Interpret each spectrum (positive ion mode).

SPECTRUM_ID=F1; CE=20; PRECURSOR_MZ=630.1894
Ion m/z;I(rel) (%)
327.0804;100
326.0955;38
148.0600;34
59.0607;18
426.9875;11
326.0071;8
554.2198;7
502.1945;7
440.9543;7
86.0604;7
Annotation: By mass alone: 86.0604 C4H8NO+, 59.0607 C2H7N2+. It comes off at 42 s.

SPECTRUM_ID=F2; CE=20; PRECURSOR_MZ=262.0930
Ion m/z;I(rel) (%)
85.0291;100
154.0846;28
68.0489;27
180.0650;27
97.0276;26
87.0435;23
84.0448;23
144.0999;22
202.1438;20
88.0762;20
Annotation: By mass alone: 88.0762 C4H10NO+, 87.0435 C4H7O2+, 85.0291 C4H5O2+, 84.0448 C4H6NO+. Candidate ion formulas, none certain: C10H16NO7+ (score 0.44, explains 78%). It comes off at 42 s.

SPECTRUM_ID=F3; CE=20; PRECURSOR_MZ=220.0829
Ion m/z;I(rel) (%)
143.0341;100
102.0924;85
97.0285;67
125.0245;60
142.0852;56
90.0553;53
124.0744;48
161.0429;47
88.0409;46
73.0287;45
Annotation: Precursor loses C5H8O4 to 88.0409. By mass alone: 90.0553 C3H8NO2+, 88.0409 C3H6NO2+, 73.0287 C3H5O2+. The spectrum may be mixed. It comes off at 43 s.

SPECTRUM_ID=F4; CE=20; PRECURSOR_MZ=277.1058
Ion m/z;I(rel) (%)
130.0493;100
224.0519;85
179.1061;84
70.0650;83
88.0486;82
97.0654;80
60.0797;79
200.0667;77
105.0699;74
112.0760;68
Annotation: By mass alone: 70.0650 C4H8N+, 60.0797 C3H10N+. The spectrum may be mixed. It comes off at 43 s.

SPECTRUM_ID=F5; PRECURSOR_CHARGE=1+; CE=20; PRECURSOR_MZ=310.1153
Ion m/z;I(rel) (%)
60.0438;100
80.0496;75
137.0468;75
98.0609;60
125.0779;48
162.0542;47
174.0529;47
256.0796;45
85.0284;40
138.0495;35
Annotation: By mass alone: 60.0438 C2H6NO+. It comes off at 44 s.

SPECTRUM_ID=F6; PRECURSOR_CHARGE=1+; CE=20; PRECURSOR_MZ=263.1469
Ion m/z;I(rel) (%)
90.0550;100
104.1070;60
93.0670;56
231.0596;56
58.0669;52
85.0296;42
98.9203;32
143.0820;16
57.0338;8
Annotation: By mass alone: 104.1070 C5H14NO+, 90.0550 C3H8NO2+, 58.0669 C3H8N+, 57.0338 C3H5O+. It comes off at 45 s.

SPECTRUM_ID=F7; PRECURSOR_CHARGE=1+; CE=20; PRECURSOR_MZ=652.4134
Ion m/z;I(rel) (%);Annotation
89.0601;100;C4H9O2+
652.4112;48;C28H62NO15+ precursor
309.1889;38;C14H29O7+
133.0881;26;
591.1949;20;
183.9588;18;
136.0473;17;
503.9429;16;
192.0130;15;C5H6NO7+
620.2656;14;
Annotation: Tentative composition C28H62NO15+. Estimated probability 0.74. It comes off at 46 s.

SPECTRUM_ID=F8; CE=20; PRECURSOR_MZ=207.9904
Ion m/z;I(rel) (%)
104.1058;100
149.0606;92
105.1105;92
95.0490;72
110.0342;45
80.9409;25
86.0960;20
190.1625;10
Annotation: Not annotated. The spectrum may be mixed. It comes off at 47 s.

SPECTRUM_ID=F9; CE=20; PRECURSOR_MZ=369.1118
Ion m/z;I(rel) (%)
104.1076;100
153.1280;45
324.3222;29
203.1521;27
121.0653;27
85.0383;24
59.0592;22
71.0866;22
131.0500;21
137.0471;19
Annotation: By mass alone: 104.1076 C5H14NO+, 85.0383 C3H5N2O+, 71.0866 C5H11+, 59.0592 C2H7N2+. Candidate ion formulas, none certain: C16H21N2O6S+ (score 0.19, explains 77%). It comes off at 48 s.

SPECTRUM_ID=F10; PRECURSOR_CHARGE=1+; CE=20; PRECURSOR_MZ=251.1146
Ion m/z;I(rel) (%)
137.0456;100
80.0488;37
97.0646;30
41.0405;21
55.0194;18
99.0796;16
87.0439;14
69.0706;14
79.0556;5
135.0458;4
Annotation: Candidate ion formulas, none certain: C11H15N4O3+ (score 0.74, explains 83%). If right, neutral C11H14N4O3, [M+H]+. If C11H15N4O3+: peaks explained: 137.0456 C5H5N4O+, 99.0796 C6H11O+, 97.0646 C6H9O+, 87.0439 C4H7O2+, 80.0488 C5H6N+, 79.0556 C6H7+, 69.0706 C5H9+, 55.0194 C3H3O+. It comes off at 49 s.

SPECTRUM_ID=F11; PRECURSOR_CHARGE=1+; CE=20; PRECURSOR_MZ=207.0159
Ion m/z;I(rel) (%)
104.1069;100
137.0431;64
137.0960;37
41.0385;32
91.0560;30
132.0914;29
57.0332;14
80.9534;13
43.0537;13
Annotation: By mass alone: 57.0332 C3H5O+, 43.0537 C3H7+, 41.0385 C3H5+. The spectrum may be mixed. It comes off at 49 s.

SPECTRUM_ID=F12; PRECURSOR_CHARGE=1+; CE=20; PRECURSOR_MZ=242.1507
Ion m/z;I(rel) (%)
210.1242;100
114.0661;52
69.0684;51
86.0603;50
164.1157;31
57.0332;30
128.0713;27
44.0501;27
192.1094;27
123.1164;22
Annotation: Precursor loses CH4O to 210.1242. By mass alone: 86.0603 C4H8NO+, 69.0684 C5H9+, 57.0332 C3H5O+, 44.0501 C2H6N+. Candidate ion formulas, none certain: C11H20N3O3+ (score 0.32, explains 85%). It comes off at 49 s.

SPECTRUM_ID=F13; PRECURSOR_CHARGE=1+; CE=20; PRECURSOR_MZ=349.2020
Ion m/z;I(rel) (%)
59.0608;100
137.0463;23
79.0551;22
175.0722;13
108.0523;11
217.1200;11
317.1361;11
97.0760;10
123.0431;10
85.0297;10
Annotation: By mass alone: 85.0297 C4H5O2+, 79.0551 C6H7+, 59.0608 C2H7N2+. It comes off at 50 s.

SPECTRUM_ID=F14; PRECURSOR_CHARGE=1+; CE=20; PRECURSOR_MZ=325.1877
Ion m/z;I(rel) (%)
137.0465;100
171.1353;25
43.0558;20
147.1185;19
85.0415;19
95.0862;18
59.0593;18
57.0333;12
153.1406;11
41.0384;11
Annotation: By mass alone: 95.0862 C7H11+, 59.0593 C2H7N2+, 57.0333 C3H5O+, 43.0558 C3H7+, 41.0384 C3H5+. Candidate ion formulas, none certain: C15H25N4O4+ (score 0.13, explains 82%). It comes off at 51 s.

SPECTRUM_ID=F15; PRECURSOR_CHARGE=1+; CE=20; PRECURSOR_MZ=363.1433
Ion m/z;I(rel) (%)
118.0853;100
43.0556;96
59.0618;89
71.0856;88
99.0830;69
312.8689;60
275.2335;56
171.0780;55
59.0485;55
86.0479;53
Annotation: By mass alone: 118.0853 C5H12NO2+, 71.0856 C5H11+, 59.0618 C2H7N2+, 59.0485 C3H7O+, 43.0556 C3H7+. It comes off at 51 s.

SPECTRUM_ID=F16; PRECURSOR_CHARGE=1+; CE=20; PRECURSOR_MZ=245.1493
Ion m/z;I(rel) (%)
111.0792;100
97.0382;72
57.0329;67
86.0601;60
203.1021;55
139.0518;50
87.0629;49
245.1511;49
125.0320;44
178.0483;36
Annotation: Precursor loses C3H6 to 203.1021. By mass alone: 86.0601 C4H8NO+, 57.0329 C3H5O+. It comes off at 52 s.

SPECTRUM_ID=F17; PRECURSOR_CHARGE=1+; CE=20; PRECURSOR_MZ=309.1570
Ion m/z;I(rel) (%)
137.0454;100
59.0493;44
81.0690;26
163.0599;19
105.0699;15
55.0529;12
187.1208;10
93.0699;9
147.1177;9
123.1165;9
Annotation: By mass alone: 59.0493 C3H7O+, 55.0529 C4H7+. The spectrum may be mixed. It comes off at 52 s.

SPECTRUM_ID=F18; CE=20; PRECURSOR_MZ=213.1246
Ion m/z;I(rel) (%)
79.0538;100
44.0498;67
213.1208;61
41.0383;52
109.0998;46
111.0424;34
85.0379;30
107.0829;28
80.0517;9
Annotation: Candidate ion formulas, none certain: C10H17N2O3+ (score 0.58, explains 94%). If right, neutral C10H16N2O3, [M+H]+. If C10H17N2O3+: fragment formulas: 111.0424 C6H7O2+, 109.0998 C8H13+, 107.0829 C3H11N2O2+, 85.0379 C3H5N2O+, 79.0538 C6H7+, 44.0498 C2H6N+, 41.0383 C3H5+. It comes off at 52 s.

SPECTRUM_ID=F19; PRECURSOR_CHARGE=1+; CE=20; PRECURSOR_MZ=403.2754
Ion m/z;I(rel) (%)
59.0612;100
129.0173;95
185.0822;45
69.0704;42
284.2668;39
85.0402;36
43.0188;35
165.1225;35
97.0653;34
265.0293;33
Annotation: By mass alone: 85.0402 C3H5N2O+, 69.0704 C5H9+, 59.0612 C2H7N2+, 43.0188 C2H3O+. Candidate ion formulas, none certain: C19H39N4O3S+ (score 0.10, explains 91%). It comes off at 53 s.

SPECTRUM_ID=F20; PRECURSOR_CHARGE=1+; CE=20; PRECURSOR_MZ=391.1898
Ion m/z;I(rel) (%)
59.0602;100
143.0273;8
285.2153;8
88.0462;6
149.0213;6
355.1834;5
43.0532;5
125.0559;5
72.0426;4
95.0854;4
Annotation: By mass alone: 59.0602 C2H7N2+, 43.0532 C3H7+. Candidate ion formulas, none certain: C17H31N2O6S+ (score 0.11, explains 81%). It comes off at 54 s.

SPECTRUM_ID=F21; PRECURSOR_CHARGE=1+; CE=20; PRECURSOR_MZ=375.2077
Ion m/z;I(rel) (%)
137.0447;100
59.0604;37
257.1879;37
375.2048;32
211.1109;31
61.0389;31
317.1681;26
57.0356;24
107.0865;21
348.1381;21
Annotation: By mass alone: 107.0865 C8H11+, 59.0604 C2H7N2+. It comes off at 54 s.

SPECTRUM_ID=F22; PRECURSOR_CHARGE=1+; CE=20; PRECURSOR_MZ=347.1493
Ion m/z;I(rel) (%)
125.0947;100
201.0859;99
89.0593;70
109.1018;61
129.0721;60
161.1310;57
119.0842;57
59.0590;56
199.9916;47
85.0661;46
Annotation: By mass alone: 109.1018 C8H13+, 89.0593 C4H9O2+, 59.0590 C2H7N2+. The spectrum may be mixed. It comes off at 55 s.

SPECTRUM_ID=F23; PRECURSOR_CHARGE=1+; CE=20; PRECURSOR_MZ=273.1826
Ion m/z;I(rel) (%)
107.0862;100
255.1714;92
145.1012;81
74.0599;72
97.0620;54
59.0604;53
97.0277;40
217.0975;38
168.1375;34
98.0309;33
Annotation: Precursor loses H2O to 255.1714. By mass alone: 107.0862 C8H11+, 74.0599 C3H8NO+, 59.0604 C2H7N2+. Candidate ion formulas, none certain: C13H25N2O4+ (score 0.23, explains 77%). It comes off at 55 s.

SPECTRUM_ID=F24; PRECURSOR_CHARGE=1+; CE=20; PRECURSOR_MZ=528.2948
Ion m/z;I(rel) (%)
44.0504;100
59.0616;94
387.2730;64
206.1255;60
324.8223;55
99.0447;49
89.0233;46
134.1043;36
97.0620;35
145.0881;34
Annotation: Precursor loses C2H8NO4P to 387.2730. By mass alone: 59.0616 C2H7N2+, 44.0504 C2H6N+. It comes off at 56 s.

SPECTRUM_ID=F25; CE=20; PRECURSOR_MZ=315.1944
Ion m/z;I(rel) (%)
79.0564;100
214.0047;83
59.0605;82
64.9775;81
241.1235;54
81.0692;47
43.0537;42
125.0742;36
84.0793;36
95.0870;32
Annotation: By mass alone: 95.0870 C7H11+, 84.0793 C5H10N+, 59.0605 C2H7N2+, 43.0537 C3H7+. It comes off at 56 s.

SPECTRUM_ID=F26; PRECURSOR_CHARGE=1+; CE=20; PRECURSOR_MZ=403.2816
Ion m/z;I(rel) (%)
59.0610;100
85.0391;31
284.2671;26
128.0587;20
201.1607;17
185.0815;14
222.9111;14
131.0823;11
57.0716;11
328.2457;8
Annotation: By mass alone: 85.0391 C3H5N2O+, 59.0610 C2H7N2+, 57.0716 C4H9+. Candidate ion formulas, none certain: C20H39N2O6+ (score 0.38, explains 81%); C21H35N6O2+ (score 0.15, explains 88%). It comes off at 56 s.

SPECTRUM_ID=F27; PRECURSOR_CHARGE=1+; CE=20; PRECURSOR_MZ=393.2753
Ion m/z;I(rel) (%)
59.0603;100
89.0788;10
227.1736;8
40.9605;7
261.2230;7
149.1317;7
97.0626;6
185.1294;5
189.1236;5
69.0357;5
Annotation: By mass alone: 59.0603 C2H7N2+. It comes off at 58 s.

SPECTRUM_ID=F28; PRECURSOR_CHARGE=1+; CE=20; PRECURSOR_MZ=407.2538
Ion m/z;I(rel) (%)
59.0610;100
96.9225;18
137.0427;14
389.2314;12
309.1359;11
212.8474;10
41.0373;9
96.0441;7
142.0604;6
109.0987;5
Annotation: By mass alone: 59.0610 C2H7N2+, 41.0373 C3H5+. It comes off at 59 s.

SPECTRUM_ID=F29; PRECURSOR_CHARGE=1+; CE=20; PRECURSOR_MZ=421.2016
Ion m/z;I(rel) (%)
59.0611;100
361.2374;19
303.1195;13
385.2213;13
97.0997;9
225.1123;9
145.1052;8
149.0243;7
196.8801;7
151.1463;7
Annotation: Precursor loses HCl to 385.2213. By mass alone: 97.0997 C7H13+, 59.0611 C2H7N2+. It comes off at 59 s.

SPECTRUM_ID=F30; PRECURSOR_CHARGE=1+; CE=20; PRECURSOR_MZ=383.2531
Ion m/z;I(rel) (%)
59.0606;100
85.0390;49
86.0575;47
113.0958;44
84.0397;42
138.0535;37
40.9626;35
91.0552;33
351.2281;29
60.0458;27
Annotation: Precursor loses CH4O to 351.2281. By mass alone: 85.0390 C3H5N2O+, 60.0458 C2H6NO+, 59.0606 C2H7N2+. Candidate ion formulas, none certain: C19H32N6NaO+ (score 0.37, explains 83%). It comes off at 60 s.

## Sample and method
Organism listed for the study: Mesocricetus auratus
Acquired on: Agilent 6545 QTOF
Sample: chromatography: Reversed phase; Agilent InfinityLab Poroshell 120 EC-C18 (100 x 3mm,2.7um); material: Brain
Project: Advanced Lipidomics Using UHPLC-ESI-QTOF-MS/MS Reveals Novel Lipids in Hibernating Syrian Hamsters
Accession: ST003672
